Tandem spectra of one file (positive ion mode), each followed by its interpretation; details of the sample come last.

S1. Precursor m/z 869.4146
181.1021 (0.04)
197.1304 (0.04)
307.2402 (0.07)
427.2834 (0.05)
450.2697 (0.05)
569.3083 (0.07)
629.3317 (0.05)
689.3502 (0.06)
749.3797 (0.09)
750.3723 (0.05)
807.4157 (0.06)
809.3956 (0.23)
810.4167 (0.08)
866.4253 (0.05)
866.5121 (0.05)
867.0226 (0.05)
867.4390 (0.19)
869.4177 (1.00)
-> Mass differences fit C6H12O6 to 689.3502. Elutes at 377 s.

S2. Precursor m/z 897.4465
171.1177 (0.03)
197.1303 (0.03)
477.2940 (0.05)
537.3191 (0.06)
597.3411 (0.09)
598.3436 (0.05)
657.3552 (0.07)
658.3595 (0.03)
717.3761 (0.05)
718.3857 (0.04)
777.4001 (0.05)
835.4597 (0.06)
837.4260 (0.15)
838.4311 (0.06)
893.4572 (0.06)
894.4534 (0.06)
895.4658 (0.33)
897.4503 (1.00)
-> Mass differences fit C2H4O2 to 837.4260, C6H12O6 to 717.3761. Elutes at 392 s.

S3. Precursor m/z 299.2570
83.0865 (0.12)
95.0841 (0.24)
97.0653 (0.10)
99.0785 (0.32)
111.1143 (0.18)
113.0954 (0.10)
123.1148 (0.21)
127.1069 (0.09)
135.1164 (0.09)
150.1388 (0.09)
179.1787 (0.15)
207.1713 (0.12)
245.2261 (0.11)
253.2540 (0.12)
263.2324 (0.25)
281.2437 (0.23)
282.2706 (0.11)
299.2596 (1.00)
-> Mass differences fit H2O to 281.2437, 3 H2O to 245.2261. Low-mass fragments fit 97.0653 C6H9O+. Elutes at 392 s.

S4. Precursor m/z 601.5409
121.1000 (0.03)
125.0951 (0.03)
135.1156 (0.05) "C10H15+"
139.1102 (0.04) "C9H15O+"
149.1312 (0.04) "C11H17+"
153.1260 (0.04) "C10H17O+"
163.1470 (0.04)
167.1418 (0.04)
177.1625 (0.03)
181.1572 (0.03)
185.1521 (0.03)
199.1680 (0.04)
213.1836 (0.04)
247.2408 (0.15) "C18H31+"
265.2514 (0.34) "C18H33O+"
266.2549 (0.07)
283.2622 (1.00) "C18H35O2+"
284.2654 (0.35)
-> Ion formula probably C36H73O6+. A better scan would help confirm this. Elutes at 386 s.

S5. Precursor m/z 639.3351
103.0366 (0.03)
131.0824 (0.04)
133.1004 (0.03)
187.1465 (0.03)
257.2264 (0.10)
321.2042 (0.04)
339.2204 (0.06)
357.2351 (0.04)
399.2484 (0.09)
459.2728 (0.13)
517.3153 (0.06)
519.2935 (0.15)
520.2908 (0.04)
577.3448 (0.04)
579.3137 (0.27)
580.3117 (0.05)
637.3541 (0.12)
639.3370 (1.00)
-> Mass differences fit C2H4O2 to 579.3137, C6H12O6 to 459.2728. Low-mass fragments fit 133.1004 C10H13+. Elutes at 392 s.

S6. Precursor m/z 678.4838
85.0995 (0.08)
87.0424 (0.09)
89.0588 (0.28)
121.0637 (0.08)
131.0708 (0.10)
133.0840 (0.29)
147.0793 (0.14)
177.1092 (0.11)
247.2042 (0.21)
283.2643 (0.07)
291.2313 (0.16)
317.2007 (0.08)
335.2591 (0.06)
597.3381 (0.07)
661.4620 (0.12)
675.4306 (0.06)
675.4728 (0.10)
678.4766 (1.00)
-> Low-mass fragments fit 89.0588 C4H9O2+, 87.0424 C4H7O2+, 85.0995 C6H13+. Possible markers: 89.0588 (polyethylene glycol unit). Elutes at 382 s.

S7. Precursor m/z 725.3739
89.0588 (0.04) "C4H9O2+"
133.0823 (0.08)
247.2065 (0.06)
425.2670 (0.05)
483.2984 (0.04)
485.2850 (0.10) "C27H42NaO6+"
486.2918 (0.05)
545.3058 (0.14) "C29H46NaO8+"
605.3313 (0.20) "C33H49O10+"
606.3388 (0.04)
663.3677 (0.04) "C34H56NaO11+ (CH2O3 lost)"
664.3735 (0.05)
665.3504 (0.23)
666.3555 (0.11)
722.5095 (0.21)
723.3973 (0.26)
723.5154 (0.12)
725.3729 (1.00) "C35H58NaO14+ precursor"
-> Ion formula probably C35H58NaO14+. A better scan would help confirm this. Elutes at 384 s.

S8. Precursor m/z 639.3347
103.0355 (0.03)
117.0879 (0.03)
159.1163 (0.04) "C12H15+"
163.1456 (0.03)
175.1467 (0.03) "C13H19+"
187.1462 (0.04) "C14H19+"
257.2303 (0.04)
339.2222 (0.06)
399.2498 (0.08) "C23H36NaO4+"
459.2714 (0.08) "C25H40NaO6+"
460.2743 (0.03)
517.3102 (0.03)
519.2883 (0.07)
577.3326 (0.03) "C30H50NaO9+ (CH2O3 lost)"
579.3134 (0.21)
580.3161 (0.09)
637.3566 (0.17)
639.3348 (1.00) "C31H52NaO12+ precursor"
-> Ion formula probably C31H52NaO12+. A better scan would help confirm this. Elutes at 392 s.

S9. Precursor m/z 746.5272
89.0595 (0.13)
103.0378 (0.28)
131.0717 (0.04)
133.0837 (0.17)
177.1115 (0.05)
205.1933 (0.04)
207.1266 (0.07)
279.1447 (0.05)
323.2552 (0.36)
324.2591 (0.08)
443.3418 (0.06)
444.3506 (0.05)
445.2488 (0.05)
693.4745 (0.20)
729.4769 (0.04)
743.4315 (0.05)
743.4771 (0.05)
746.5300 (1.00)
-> Low-mass fragments fit 103.0378 C4H7O3+, 89.0595 C4H9O2+. Possible markers: 89.0595 (polyethylene glycol unit). Elutes at 391 s.

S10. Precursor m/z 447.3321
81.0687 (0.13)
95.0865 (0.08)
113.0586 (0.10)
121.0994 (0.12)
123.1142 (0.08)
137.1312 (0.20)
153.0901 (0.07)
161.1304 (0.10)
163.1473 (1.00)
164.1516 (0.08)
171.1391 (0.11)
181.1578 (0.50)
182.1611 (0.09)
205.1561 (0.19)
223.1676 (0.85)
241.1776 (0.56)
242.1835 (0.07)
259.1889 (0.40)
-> Formula candidates: C24H47O7+ (score 0.30, explains 80%); C25H43N4O3+ (score 0.10, explains 83%). Low-mass fragments fit 163.1473 C12H19+, 137.1312 C10H17+. Elutes at 378 s.

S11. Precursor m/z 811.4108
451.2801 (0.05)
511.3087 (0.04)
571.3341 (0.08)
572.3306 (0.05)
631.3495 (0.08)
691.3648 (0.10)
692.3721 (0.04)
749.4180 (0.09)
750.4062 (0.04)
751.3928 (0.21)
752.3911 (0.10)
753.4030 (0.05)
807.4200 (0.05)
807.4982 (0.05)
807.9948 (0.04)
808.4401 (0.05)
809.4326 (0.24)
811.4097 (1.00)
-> Ion formula probably C41H63O16+. A better scan would help confirm this. Elutes at 391 s.

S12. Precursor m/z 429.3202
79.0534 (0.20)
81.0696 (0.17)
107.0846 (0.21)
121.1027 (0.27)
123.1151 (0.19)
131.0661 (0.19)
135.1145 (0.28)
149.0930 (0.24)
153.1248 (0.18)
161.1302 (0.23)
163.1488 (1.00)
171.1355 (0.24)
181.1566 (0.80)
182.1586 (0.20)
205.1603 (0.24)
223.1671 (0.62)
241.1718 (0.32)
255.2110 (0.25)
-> Low-mass fragments fit 107.0846 C8H11+, 81.0696 C6H9+, 79.0534 C6H7+. Elutes at 379 s.

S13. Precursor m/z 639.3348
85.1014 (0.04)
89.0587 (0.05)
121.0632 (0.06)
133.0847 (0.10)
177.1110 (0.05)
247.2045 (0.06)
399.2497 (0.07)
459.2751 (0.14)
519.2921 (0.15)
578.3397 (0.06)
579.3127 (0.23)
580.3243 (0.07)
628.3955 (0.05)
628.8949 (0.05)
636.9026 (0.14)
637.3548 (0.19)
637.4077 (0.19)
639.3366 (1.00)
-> Mass differences fit C2H4O2 to 579.3127. Low-mass fragments fit 89.0587 C4H9O2+, 85.1014 C6H13+. Possible markers: 89.0587 (polyethylene glycol unit). Elutes at 379 s.

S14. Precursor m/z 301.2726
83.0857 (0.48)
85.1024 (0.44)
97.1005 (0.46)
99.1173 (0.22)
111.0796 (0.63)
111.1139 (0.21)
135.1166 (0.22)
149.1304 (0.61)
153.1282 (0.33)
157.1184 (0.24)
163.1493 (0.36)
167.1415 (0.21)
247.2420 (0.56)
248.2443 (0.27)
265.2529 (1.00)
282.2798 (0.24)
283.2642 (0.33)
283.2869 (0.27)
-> Ion formula C18H37O3+; adduct and structure open. Elutes at 387 s.

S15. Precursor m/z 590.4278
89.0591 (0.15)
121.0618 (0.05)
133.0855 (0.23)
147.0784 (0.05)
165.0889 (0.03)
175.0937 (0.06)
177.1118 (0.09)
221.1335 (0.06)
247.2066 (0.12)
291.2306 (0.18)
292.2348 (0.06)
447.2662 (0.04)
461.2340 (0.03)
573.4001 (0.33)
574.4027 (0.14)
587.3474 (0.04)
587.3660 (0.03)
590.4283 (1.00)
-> Mass differences fit NH3 to 573.4001. Low-mass fragments fit 89.0591 C4H9O2+. Possible markers: 89.0591 (polyethylene glycol unit). Elutes at 383 s.

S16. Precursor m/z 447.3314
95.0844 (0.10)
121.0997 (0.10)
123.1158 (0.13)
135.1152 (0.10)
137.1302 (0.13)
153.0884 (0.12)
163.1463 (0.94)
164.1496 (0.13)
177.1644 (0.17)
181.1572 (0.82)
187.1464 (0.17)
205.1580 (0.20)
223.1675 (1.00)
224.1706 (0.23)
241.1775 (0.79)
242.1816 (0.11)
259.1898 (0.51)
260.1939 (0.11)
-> Formula candidates: C25H43N4O3+ (score 0.15, explains 81%). Low-mass fragments fit 123.1158 C9H15+, 95.0844 C7H11+. Elutes at 380 s.

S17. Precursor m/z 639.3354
89.0589 (0.14) "C4H9O2+"
121.0641 (0.08) "C8H9O+"
133.0851 (0.11) "C6H13O3+"
177.1109 (0.12) "C8H17O4+"
232.1286 (0.06)
243.1476 (0.07)
247.2042 (0.08) "C17H27O+"
399.2507 (0.07) "C23H36NaO4+"
459.2738 (0.12) "C20H43O11+"
519.2927 (0.17)
577.3438 (0.08)
579.3131 (0.24)
580.3156 (0.11)
628.8965 (0.06)
636.9072 (0.31)
637.3558 (0.24)
637.4053 (0.28)
639.3356 (1.00) "C31H52NaO12+ precursor"
-> Ion formula probably C31H52NaO12+. A better scan would help confirm this. Elutes at 378 s.

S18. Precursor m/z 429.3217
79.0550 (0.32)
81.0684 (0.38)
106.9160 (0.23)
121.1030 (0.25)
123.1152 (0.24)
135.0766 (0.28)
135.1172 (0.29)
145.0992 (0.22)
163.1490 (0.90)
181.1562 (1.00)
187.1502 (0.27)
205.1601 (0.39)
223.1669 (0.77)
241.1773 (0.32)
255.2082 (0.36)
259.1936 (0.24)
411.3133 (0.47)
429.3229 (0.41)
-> No confident match or formula. Elutes at 380 s.

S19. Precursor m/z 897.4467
133.0952 (0.05)
173.1318 (0.06) "C13H17+"
336.2802 (0.04)
477.2975 (0.05)
537.3171 (0.12)
597.3453 (0.10)
657.3615 (0.13)
717.3808 (0.09)
775.4264 (0.07)
777.4079 (0.13)
835.4427 (0.08) "C42H68NaO15+ (CH2O3 lost)"
836.4523 (0.04)
837.4263 (0.23) "C43H65O16+ (H5NaO2 lost)"
838.4290 (0.08)
893.4505 (0.09)
894.4631 (0.06)
895.4644 (0.33)
897.4457 (1.00) "C43H70NaO18+ precursor"
-> Ion formula probably C43H70NaO18+. A better scan would help confirm this. Elutes at 391 s.

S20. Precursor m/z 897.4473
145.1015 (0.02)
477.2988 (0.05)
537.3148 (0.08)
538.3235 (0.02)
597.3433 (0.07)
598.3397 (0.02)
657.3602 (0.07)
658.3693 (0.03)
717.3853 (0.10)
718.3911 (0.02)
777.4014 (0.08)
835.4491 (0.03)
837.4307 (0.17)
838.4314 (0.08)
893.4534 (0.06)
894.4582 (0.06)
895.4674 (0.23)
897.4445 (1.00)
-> Ion formula probably C43H70NaO18+. A better scan would help confirm this. Elutes at 393 s.

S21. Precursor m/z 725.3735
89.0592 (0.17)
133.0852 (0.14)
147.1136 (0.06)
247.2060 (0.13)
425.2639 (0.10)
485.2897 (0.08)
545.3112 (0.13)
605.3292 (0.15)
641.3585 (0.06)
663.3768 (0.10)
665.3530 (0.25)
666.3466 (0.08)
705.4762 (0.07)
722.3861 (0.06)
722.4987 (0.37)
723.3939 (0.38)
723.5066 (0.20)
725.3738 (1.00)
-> Mass differences fit C2H4O2 to 665.3530, C6H12O6 to 545.3112. Low-mass fragments fit 89.0592 C4H9O2+. Possible markers: 89.0592 (polyethylene glycol unit). Elutes at 382 s.

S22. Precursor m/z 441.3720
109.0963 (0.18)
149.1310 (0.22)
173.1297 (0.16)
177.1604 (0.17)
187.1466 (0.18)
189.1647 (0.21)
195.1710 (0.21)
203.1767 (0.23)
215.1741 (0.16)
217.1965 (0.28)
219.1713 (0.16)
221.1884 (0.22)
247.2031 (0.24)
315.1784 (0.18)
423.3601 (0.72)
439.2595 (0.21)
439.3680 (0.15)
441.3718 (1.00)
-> Ion formula C30H49O2+; adduct and structure open. Elutes at 393 s.

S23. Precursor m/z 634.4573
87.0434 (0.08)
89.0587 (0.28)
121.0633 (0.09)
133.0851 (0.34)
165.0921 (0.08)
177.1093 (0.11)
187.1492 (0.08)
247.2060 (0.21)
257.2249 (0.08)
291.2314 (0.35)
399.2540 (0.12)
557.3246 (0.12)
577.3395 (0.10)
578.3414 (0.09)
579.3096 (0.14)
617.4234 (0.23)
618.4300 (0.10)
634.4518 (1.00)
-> Low-mass fragments fit 89.0587 C4H9O2+, 87.0434 C4H7O2+. Possible markers: 89.0587 (polyethylene glycol unit). Elutes at 382 s.

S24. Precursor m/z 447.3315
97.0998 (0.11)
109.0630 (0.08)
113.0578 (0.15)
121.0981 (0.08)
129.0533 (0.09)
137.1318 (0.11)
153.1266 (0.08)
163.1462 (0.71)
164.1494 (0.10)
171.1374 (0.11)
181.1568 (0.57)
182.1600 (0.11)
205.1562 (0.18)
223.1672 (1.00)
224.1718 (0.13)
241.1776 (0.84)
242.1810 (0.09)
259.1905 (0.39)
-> Formula candidates: C24H47O7+ (score 0.58, explains 79%). Top candidate: [M+H]+ of C24H46O7. If C24H47O7+: fragments: 259.1905 C14H27O4+, 241.1776 C14H25O3+, 223.1672 C14H23O2+, 205.1562 C14H21O+, 181.1568 C12H21O+, 171.1374 C10H19O2+, 163.1462 C12H19+, 153.1266 C10H17O+, 137.1318 C10H17+, 129.0533 C6H9O3+, 113.0578 C6H9O2+, 109.0630 C7H9O+, 97.0998 C7H13+. Elutes at 378 s.

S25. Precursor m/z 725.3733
89.0583 (0.07) "C4H9O2+"
133.0845 (0.10) "C6H13O3+"
177.1124 (0.08)
247.2032 (0.06)
291.2319 (0.06) "C19H31O2+"
425.2663 (0.10) "C25H38NaO4+"
485.2904 (0.08) "C22H45O11+"
486.2916 (0.06)
545.3060 (0.12) "C29H46NaO8+"
605.3325 (0.14)
606.3361 (0.08)
663.3690 (0.06) "C34H56NaO11+ (CH2O3 lost)"
665.3528 (0.31) "C35H53O12+ (H5NaO2 lost)"
666.3552 (0.11)
722.5056 (0.38)
723.3879 (0.26)
723.5211 (0.19)
725.3712 (1.00) "C35H58NaO14+ precursor"
-> Ion formula probably C35H58NaO14+. A better scan would help confirm this. Elutes at 383 s.

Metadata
Sample origin: Homo sapiens
MS platform: maXis impact HD
Preparation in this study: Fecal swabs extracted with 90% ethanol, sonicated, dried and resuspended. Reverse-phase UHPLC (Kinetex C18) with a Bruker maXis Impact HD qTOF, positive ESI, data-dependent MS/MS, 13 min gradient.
Extract: 90% ethanol-water
Method: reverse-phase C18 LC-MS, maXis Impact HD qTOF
Material: stool (fecal swab)
Study: American Gut Phase 1 - Metabolomics
Keywords: human, stool, fecal, metabolome
